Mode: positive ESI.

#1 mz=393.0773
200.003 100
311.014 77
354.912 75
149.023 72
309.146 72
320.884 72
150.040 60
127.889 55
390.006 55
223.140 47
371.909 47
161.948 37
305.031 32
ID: Tentative composition C20H14ClN4O3+. A better scan would help confirm this. RT 3.3 min.

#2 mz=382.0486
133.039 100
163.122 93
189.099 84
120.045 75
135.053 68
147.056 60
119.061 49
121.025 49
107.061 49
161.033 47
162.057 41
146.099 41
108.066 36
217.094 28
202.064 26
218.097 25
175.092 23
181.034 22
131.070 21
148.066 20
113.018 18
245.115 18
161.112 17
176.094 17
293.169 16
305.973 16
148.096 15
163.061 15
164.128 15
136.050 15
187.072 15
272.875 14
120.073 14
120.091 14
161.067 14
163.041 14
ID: By mass alone: 148.096 C6H14NO3+. RT 4.5 min.

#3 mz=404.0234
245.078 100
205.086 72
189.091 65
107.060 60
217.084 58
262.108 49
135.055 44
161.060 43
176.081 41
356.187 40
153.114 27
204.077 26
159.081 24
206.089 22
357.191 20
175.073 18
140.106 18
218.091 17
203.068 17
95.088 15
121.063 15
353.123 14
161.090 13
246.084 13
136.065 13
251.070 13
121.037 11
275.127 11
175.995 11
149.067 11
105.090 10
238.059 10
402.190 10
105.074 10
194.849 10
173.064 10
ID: By mass alone: 105.090 C5H13O2+, 95.088 C7H11+. RT 4.6 min.

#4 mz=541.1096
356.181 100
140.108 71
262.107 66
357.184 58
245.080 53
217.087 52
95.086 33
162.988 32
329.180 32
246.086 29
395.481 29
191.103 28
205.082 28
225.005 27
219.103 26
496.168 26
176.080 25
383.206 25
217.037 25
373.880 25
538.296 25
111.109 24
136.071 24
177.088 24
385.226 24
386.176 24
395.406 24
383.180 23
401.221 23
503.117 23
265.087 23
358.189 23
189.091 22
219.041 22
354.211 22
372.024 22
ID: Not annotated. RT 4.7 min.

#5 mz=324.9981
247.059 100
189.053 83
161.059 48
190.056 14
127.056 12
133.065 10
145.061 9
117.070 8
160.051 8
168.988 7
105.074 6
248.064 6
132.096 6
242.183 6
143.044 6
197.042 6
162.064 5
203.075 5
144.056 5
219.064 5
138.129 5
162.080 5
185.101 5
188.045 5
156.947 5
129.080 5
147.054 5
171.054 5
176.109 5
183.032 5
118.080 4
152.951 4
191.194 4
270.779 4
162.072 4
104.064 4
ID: By mass alone: 143.044 C5H7N2O3+. RT 5.0 min.

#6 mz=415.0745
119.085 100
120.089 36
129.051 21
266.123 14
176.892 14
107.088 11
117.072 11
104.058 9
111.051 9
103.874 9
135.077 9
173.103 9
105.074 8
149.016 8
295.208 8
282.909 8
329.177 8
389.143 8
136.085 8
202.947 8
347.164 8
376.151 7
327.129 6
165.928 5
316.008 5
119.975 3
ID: By mass alone: 107.088 C8H11+. Ranked ion formulas (unconfirmed): C18H20N2NaO4S2+ (score 0.26, explains 71%). RT 5.3 min.

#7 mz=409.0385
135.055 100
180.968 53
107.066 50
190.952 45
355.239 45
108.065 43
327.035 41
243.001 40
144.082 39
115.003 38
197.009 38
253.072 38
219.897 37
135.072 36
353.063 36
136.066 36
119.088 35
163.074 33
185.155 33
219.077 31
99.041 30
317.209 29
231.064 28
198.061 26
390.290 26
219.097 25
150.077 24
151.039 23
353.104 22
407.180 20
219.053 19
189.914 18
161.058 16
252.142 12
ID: By mass alone: 115.003 C4H3O4+, 108.065 C3H10NO3+. RT 5.3 min.

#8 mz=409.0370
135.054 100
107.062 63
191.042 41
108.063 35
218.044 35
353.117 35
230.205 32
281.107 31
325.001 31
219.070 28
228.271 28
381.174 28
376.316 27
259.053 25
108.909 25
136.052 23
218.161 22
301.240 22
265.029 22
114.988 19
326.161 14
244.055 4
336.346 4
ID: Ranked ion formulas (unconfirmed): C11H14N4O11P+ (score 0.08, explains 54%). RT 5.4 min.

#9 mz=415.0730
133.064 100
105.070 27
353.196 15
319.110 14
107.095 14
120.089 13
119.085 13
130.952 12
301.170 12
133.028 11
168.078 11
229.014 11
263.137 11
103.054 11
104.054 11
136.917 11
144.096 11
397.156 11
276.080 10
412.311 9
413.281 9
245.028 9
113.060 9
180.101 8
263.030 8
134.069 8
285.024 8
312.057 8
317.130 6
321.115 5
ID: Tentative composition C23H21Cl2OS+. A better scan would help confirm this. RT 5.6 min.

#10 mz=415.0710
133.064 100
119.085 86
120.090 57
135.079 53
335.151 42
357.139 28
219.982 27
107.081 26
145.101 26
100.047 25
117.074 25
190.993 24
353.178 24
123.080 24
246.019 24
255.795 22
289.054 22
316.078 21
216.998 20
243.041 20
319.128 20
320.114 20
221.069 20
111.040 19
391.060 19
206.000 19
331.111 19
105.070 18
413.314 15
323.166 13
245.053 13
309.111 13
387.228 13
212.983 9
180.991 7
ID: Tentative composition C23H21Cl2OS+. A better scan would help confirm this. Some main peaks are unassigned, so the spectrum may be mixed. RT 5.6 min.

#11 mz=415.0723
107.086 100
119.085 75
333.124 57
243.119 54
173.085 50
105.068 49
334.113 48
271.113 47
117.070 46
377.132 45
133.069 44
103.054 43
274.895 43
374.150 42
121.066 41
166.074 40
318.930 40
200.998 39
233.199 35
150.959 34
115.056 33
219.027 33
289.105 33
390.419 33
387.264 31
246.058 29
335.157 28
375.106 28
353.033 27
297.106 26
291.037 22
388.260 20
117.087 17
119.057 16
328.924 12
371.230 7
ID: Tentative composition C23H21Cl2OS+. A better scan would help confirm this. RT 5.7 min.

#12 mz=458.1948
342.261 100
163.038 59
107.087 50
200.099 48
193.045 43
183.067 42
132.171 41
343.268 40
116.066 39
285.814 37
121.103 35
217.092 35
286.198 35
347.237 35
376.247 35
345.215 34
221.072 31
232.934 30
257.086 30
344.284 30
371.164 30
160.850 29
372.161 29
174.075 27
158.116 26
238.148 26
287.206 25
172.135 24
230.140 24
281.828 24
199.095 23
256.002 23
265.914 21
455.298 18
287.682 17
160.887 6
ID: By mass alone: 121.103 C9H13+, 107.087 C8H11+. RT 5.9 min.

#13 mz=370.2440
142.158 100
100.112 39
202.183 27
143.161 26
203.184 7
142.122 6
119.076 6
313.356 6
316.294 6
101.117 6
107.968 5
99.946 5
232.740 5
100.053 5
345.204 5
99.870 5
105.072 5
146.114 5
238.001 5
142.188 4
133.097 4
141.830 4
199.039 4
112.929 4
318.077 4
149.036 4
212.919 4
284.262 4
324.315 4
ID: By mass alone: 142.158 C9H20N+, 100.112 C6H14N+. Ranked ion formulas (unconfirmed): C16H36NO8+ (score 0.15, explains 48%). RT 6.1 min.

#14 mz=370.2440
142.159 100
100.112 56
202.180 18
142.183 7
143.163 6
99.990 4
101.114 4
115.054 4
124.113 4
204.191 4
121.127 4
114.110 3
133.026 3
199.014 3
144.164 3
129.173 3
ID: By mass alone: 142.159 C9H20N+, 100.112 C6H14N+. RT 6.1 min.

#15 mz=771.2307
371.171 100
231.064 45
351.207 43
567.374 39
768.358 38
419.174 37
200.091 36
430.228 35
674.281 35
419.240 34
759.962 34
430.166 33
475.178 32
491.163 32
112.051 31
682.170 30
233.926 30
311.299 30 C20H39O2+
423.161 30
535.166 28
326.827 27
418.865 27
359.125 26
666.860 26
685.715 26
400.154 25
420.194 25
458.174 25
244.969 25
289.935 25
426.258 25
645.342 25
462.213 24
482.263 24
547.265 24
559.108 24 C17H28NaO19+
ID: Tentative composition C32H44NaO20+. Estimated probability 0.57. RT 6.2 min.

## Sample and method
Acquired on: maXis
Study design: Spectral library of NIH Natural Product Library compounds, each acquired as a single pure compound at 10 µM in methanol by LC-MS/MS. There is no biological comparison; the runs serve as reference spectra.
Run type: standard
Material: natural product library compound MLS001049111
Method: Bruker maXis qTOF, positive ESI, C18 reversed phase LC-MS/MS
Dataset: NIH Natural Products Library
